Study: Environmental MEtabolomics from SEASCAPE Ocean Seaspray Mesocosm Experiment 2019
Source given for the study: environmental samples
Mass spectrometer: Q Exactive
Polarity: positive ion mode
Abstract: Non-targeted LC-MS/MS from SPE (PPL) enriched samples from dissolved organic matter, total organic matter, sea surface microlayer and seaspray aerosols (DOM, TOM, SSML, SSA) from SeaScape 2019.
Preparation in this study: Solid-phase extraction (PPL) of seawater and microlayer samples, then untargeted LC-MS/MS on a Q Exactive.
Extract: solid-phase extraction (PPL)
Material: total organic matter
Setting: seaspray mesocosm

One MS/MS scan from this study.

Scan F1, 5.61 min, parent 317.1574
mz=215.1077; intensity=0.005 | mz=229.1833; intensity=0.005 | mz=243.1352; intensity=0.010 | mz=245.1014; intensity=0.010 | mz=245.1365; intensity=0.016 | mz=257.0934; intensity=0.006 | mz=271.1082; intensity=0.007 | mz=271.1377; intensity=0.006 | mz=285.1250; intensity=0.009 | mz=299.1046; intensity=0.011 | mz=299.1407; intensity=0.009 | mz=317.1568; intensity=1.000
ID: Composition C13H26NaO7+; not identified further. Another ion of the same compound would help confirm this.
